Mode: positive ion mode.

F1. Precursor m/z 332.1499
113.1319;11 [C8H17+] 149.0601;100 [C9H9O2+ loss of C9H13NO3] 217.0910;12 271.0711;5 315.1150;11 316.1372;7
Interpretation: Best ion formula, uncertain: C18H22NO5+. This scan alone may not settle the call. Confidence 0.84. RT 517 s.
Chance of each structure for C18H18O5 [M+NH4]+: Diethylene glycol dibenzoate, O=C(OCCOCCOC(=O)c1ccccc1)c1ccccc1: 0.29 | not listed: 0.71

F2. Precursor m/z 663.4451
115.0391;5 124.0939;6 238.1226;4 307.1092;8 325.1950;5 327.0484;15 327.0782;15 328.0272;6 328.0787;4 349.1475;5 351.1243;4 351.2312;6 383.0630;7 383.1399;39 [C22H24O4P+] 384.1408;13 417.1646;4 439.1999;56 [C26H32O4P+] 440.1934;16 440.2057;14 495.1100;5 495.2612;96 [C30H40O4P+ loss of C12H24] 496.1818;4 496.2692;27 497.2699;6 551.3278;74 [C34H48O4P+ loss of C8H16] 552.2747;5 552.3328;32 553.1276;6 553.3287;9 607.2739;7 607.3127;9 607.3956;32 [C38H56O4P+ loss of C4H8] 607.4450;6 608.3519;5 608.3975;23 663.4509;100 [C42H64O4P+ (precursor)]
Interpretation: Likely Tris(2,4-di-tert-butylphenyl)phosphate, CC(C)(C)c1ccc(OP(=O)(Oc2ccc(C(C)(C)C)cc2C(C)(C)C)Oc2ccc(C(C)(C)C)cc2C(C)(C)C)c(C(C)(C)C)c1 (C42H63O4P, [M+H]+). Confidence 0.81. RT 524 s.
Chance of each structure for C42H63O4P [M+H]+: Tris(2,4-di-tert-butylphenyl)phosphate, CC(C)(C)c1ccc(OP(=O)(Oc2ccc(C(C)(C)C)cc2C(C)(C)C)Oc2ccc(C(C)(C)C)cc2C(C)(C)C)c(C(C)(C)C)c1: 0.81 | not listed: 0.19

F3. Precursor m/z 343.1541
105.0371;20 139.1153;4 163.0737;100 [C10H11O2+ (piece *CC(C)OC(=O)c1ccccc1)] 164.0796;21 275.0716;5 340.0760;3 341.0713;4 341.1642;6 341.2807;9
Interpretation: Likely Di(propylene glycol) dibenzoate, CC(COCC(C)OC(=O)c1ccccc1)OC(=O)c1ccccc1 (C20H22O5, [M+H]+). This scan alone may not settle the call. Confidence 0.78. RT 527 s.
Chance of each structure for C20H22O5 [M+H]+: Di(propylene glycol) dibenzoate, CC(COCC(C)OC(=O)c1ccccc1)OC(=O)c1ccccc1: 0.78 | 2-(2-benzoyloxypropoxy)propyl benzoate, CC(COC(=O)c1ccccc1)OCC(C)OC(=O)c1ccccc1: 0.03 | 3-(3-benzoyloxypropoxy)propyl benzoate, O=C(OCCCOCCCOC(=O)c1ccccc1)c1ccccc1: 0.03 | not listed: 0.16

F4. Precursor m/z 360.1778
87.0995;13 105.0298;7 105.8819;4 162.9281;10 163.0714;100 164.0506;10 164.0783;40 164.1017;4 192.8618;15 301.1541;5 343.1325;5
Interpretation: Best ion formula, uncertain: C20H26NO5+. Much of the strong signal is not assigned to this ion. RT 535 s.

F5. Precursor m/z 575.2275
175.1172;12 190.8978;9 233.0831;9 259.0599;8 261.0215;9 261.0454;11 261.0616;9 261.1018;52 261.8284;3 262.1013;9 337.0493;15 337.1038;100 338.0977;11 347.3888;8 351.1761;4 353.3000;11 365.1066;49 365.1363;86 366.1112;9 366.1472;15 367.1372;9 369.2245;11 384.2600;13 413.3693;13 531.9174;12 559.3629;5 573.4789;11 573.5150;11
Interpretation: Best ion formula, uncertain: C31H36NaO9+. This scan alone may not settle the call. RT 536 s.

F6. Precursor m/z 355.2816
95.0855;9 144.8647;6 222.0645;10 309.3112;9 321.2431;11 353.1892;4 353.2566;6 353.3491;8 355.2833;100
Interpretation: Best ion formula, uncertain: C21H39O4+. This scan alone may not settle the call. RT 541 s.

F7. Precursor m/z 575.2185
100.0575;6 157.1197;13 233.0677;8 [C9H13O7+] 233.0923;17 [C15H14NaO+] 244.0257;7 255.1602;10 [C14H23O4+] 260.1098;7 261.0452;10 261.0757;10 261.1050;19 262.0501;11 262.0679;9 262.0916;8 294.0705;10 337.0241;10 337.1022;100 [C18H18NaO5+] 339.1168;8 [C18H20NaO5+] 355.2750;9 365.1403;100 365.7847;2 366.1156;13 366.1436;12 405.2239;6 425.1984;11 460.6817;7 535.9767;5 549.3618;3 573.3804;10 573.5547;7
Interpretation: Best ion formula, uncertain: C31H36NaO9+. This scan alone may not settle the call. Confidence 0.73. RT 541 s.

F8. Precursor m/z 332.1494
113.1338;7 [C8H17+] 149.0250;15 [C8H5O3+ loss of C10H17NO2] 149.0593;100 [C9H9O2+ loss of C9H13NO3] 150.0588;7 150.1579;7 150.1847;6 158.0381;7 166.0105;11 209.1117;10 225.0491;6 237.0885;8 [C16H13O2+ loss of C2H9NO3] 277.1534;8 301.1419;8 314.2070;5 315.1313;14 316.2537;8 328.6937;6 330.1538;14
Interpretation: The ion is C18H22NO5+. This scan alone may not settle the call. Confidence 0.94. RT 547 s.

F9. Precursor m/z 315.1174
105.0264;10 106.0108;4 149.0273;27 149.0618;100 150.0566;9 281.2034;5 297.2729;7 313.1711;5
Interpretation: Best ion formula, uncertain: C16H20NaO5+. This scan alone may not settle the call. Much of the strong signal is not assigned to this ion. RT 548 s.

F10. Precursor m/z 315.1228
105.0308;20 149.0595;100 [C9H9O2+ (piece *CCOC(=O)c1ccccc1)] 150.0368;11 150.0781;8 187.1389;9 280.2200;6 313.1597;7 313.2100;5 313.2441;9
Interpretation: Likely Diethylene glycol dibenzoate, O=C(OCCOCCOC(=O)c1ccccc1)c1ccccc1 (C18H18O5, [M+H]+). This scan alone may not settle the call. Confidence 0.87. RT 549 s.
Chance of each structure for C18H18O5 [M+H]+: Diethylene glycol dibenzoate, O=C(OCCOCCOC(=O)c1ccccc1)c1ccccc1: 0.87 | not listed: 0.13

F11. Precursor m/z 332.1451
105.0320;17 [C7H5O+] 149.0163;13 149.0605;100 [C9H9O2+ loss of C9H13NO3] 150.0044;9 150.0648;13 151.8319;7 152.1662;3 267.1447;10 287.0329;3 288.0034;6 293.0313;8 295.1873;5 315.1268;7
Interpretation: Tentatively Diethylene glycol dibenzoate, O=C(OCCOCCOC(=O)c1ccccc1)c1ccccc1 or a related isomer (C18H18O5, [M+NH4]+). Confidence 0.54. RT 549 s.
Chance of each structure for C18H18O5 [M+NH4]+: Diethylene glycol dibenzoate, O=C(OCCOCCOC(=O)c1ccccc1)c1ccccc1: 0.27 | not listed: 0.73

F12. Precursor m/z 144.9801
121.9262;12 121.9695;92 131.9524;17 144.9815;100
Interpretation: Best ion formula, uncertain: C2H7ClO3P+. This scan alone may not settle the call. RT 554 s.

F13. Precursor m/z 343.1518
80.9489;4 106.0368;4 143.0344;6 [C6H7O4+] 151.1995;3 163.0014;8 163.0462;26 163.0772;100 [C10H11O2+ loss of C10H12O3] 164.0396;8 164.0799;33 188.0985;10 220.8005;3 239.1494;4 250.0454;6 266.1431;5 341.0887;7 341.1578;8 341.2553;9
Interpretation: Tentatively Di(propylene glycol) dibenzoate, CC(COCC(C)OC(=O)c1ccccc1)OC(=O)c1ccccc1 (C20H22O5, [M+H]+). This scan alone may not settle the call. Confidence 0.57. RT 558 s.
Chance of each structure for C20H22O5 [M+H]+: Di(propylene glycol) dibenzoate, CC(COCC(C)OC(=O)c1ccccc1)OC(=O)c1ccccc1: 0.57 | 2-(2-benzoyloxypropoxy)propyl benzoate, CC(COC(=O)c1ccccc1)OCC(C)OC(=O)c1ccccc1: 0.10 | 3-(3-benzoyloxypropoxy)propyl benzoate, O=C(OCCCOCCCOC(=O)c1ccccc1)c1ccccc1: 0.09 | 2-(1-benzoyloxypropan-2-yloxy)propyl benzoate, CC(COC(=O)c1ccccc1)OC(C)COC(=O)c1ccccc1: 0.08 | not listed: 0.16

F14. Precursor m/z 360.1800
105.0332;15 [C7H5O+] 163.0408;5 [C9H7O3+ loss of C11H19NO2] 163.0761;100 [C10H11O2+ loss of C10H15NO3] 164.0781;16 165.0782;4 274.0492;4 294.1976;3 305.1270;3
Interpretation: Tentatively Di(propylene glycol) dibenzoate, CC(COCC(C)OC(=O)c1ccccc1)OC(=O)c1ccccc1 (C20H22O5, [M+NH4]+). Confidence 0.62. RT 569 s.
Chance of each structure for C20H22O5 [M+NH4]+: Di(propylene glycol) dibenzoate, CC(COCC(C)OC(=O)c1ccccc1)OC(=O)c1ccccc1: 0.62 | 2-(2-benzoyloxypropoxy)propyl benzoate, CC(COC(=O)c1ccccc1)OCC(C)OC(=O)c1ccccc1: 0.14 | 2-(1-benzoyloxypropan-2-yloxy)propyl benzoate, CC(COC(=O)c1ccccc1)OC(C)COC(=O)c1ccccc1: 0.06 | 3-(3-benzoyloxypropoxy)propyl benzoate, O=C(OCCCOCCCOC(=O)c1ccccc1)c1ccccc1: 0.04 | not listed: 0.14

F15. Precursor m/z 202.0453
88.0901;3 130.0609;21 [C4H8N3O2+ loss of C2O3] 167.1157;18 202.0452;100 [C6H8N3O5+ (precursor)]
Interpretation: Best ion formula, uncertain: C6H8N3O5+. Confidence 0.57. RT 569 s.

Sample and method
MS platform: maXis
Run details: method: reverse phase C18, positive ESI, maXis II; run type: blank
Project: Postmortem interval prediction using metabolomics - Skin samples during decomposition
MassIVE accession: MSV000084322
